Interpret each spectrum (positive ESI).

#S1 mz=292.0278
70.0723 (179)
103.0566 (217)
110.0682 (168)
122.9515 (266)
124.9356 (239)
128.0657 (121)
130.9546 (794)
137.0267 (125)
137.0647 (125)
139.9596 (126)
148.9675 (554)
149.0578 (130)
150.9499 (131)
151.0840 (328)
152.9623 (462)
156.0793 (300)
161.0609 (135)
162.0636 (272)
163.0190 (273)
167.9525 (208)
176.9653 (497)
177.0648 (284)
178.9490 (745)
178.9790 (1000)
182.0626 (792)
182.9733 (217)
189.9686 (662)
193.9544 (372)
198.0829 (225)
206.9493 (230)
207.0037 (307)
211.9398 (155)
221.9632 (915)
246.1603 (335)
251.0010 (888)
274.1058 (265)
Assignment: Reads as inorganic or metal-containing ion. This scan alone may not settle the call. Observed at 560 s.

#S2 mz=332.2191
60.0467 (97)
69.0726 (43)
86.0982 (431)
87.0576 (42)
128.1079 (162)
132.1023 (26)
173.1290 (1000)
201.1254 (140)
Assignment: [M+H]+ of C15H29N3O5; a weak lead is Ser-Ile-Leu, CCC(C)C(NC(=O)C(N)CO)C(=O)NC(CC(C)C)C(=O)O or something close to it. Observed at 560 s.
Possible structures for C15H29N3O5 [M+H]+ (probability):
  Ser-Ile-Ile, CCC(C)C(NC(=O)C(NC(=O)C(N)CO)C(C)CC)C(=O)O (0.16)
  Ser-Ile-Leu, CCC(C)C(NC(=O)C(N)CO)C(=O)NC(CC(C)C)C(=O)O (0.10)
  Ser-Leu-Leu, CC(C)CC(NC(=O)C(CC(C)C)NC(=O)C(N)CO)C(=O)O (0.04)
  Ser-Leu-Ile, CCC(C)C(NC(=O)C(CC(C)C)NC(=O)C(N)CO)C(=O)O (0.04)
  something else (0.66)
Peak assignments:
  201.1254: C12H15N3+•
  173.1290: C8H17N2O2+ (C7H13NO3 lost)
  128.1079: C7H14NO+

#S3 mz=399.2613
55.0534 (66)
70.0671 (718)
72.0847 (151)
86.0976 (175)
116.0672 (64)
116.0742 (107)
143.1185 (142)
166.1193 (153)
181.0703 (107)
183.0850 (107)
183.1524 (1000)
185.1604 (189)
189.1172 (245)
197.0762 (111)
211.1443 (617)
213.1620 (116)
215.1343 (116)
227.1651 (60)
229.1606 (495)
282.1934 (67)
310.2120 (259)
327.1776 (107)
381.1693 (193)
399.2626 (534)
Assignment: Composition C19H35N4O5+; not identified further. This scan alone may not settle the call. Observed at 560 s.

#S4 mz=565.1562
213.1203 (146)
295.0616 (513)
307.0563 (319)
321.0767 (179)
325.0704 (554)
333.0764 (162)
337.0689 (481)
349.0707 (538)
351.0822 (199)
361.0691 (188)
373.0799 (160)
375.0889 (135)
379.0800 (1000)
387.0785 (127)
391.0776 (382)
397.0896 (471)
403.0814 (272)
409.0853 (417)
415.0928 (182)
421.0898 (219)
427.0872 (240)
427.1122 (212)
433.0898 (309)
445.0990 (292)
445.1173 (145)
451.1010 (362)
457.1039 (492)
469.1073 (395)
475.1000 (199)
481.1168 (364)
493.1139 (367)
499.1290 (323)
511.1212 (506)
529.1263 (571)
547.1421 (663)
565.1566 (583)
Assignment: Composition C26H29O14+; not identified further. Observed at 560 s.

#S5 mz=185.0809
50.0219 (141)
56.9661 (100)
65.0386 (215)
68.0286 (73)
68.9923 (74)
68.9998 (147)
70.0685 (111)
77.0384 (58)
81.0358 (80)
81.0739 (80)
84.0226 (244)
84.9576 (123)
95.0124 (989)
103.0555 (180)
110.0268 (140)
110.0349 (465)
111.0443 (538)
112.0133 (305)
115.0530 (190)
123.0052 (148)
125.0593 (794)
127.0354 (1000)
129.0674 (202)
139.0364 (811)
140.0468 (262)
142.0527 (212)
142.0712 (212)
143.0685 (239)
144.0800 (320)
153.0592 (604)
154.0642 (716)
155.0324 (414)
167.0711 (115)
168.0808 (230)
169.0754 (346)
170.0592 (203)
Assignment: Composition C9H13O4+; not identified further. This scan alone may not settle the call. Much of the strong signal is not assigned to this ion. Observed at 561 s.

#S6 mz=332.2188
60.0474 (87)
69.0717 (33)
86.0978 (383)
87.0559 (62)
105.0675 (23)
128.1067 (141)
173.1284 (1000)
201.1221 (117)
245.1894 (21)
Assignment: Tentative composition C15H30N3O5+. The call may need more than this one scan. Observed at 561 s.
Peak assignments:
  173.1284: C8H17N2O2+ (C7H13NO3 lost)
  128.1067: C7H14NO+
  87.0559: C3H7N2O+

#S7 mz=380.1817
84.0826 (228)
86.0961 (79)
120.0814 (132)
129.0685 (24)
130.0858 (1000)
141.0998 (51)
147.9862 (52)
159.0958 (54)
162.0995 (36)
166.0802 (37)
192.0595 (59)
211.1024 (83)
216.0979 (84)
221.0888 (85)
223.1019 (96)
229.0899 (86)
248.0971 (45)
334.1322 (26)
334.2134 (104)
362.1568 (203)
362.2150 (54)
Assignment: Likely formula C18H25N3O6 ([M+H]+, ion C18H26N3O6+). This scan alone may not settle the call. Observed at 561 s.
Peak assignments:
  216.0979: C8H14N3O4+ (C10H12O2 lost)
  130.0858: C6H12NO2+
  120.0814: C8H10N+
  86.0961: C5H12N+

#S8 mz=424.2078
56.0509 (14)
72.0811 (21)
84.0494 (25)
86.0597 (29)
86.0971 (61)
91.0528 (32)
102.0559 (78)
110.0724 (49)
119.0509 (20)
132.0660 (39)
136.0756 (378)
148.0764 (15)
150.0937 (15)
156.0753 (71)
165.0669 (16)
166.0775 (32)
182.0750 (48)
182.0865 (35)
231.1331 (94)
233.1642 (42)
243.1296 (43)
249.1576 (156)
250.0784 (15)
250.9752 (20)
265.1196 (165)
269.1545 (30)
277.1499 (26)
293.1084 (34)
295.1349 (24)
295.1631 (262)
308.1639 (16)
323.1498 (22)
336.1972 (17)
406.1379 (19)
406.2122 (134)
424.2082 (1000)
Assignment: Tentative composition C20H30N3O7+. Observed at 561 s.
Possible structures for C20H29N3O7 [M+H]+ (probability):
  Glu-Tyr-Leu, CC(C)CC(NC(=O)C(Cc1ccc(O)cc1)NC(=O)C(N)CCC(=O)O)C(=O)O (0.06)
  Glu-Tyr-Ile, CCC(C)C(NC(=O)C(Cc1ccc(O)cc1)NC(=O)C(N)CCC(=O)O)C(=O)O (0.05)
  CCCCC(N)C(=O)NC(Cc1ccc(O)cc1)C(=O)NC(CCC(=O)O)C(=O)O (0.04)
  Tyr-Leu-Glu, CC(C)CC(NC(=O)C(N)Cc1ccc(O)cc1)C(=O)NC(CCC(=O)O)C(=O)O (0.04)
  Leu-Tyr-Glu, CC(C)CC(N)C(=O)NC(Cc1ccc(O)cc1)C(=O)NC(CCC(=O)O)C(=O)O (0.04)
  something else (0.77)
Peak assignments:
  424.2082: C20H30N3O7+ (precursor)
  323.1498: C17H23O6+ (C3H7N3O lost)
  295.1349: C19H19O3+ (CH11N3O4 lost)
  269.1545: C18H21O2+ (C2H9N3O5 lost)
  265.1196: C13H17N2O4+ (C7H13NO3 lost)
  233.1642: C14H21N2O+ (C6H9NO6 lost)
  231.1331: C10H19N2O4+ (C10H11NO3 lost)
  165.0669: C8H9N2O2+
  136.0756: C8H10NO+
  132.0660: C5H10NO3+
  110.0724: C5H8N3+
  102.0559: C4H8NO2+
  86.0971: C5H12N+
  86.0597: C4H8NO+
  72.0811: C4H10N+

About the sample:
Source given for the study: vinegar
MS platform: Agilent 5977B,  TripleTOF5600
Run details: material: commercial vinegar
Study: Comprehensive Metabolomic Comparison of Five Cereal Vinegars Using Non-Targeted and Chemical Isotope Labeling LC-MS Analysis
Tags: GC-MS, LC-MS
Accession: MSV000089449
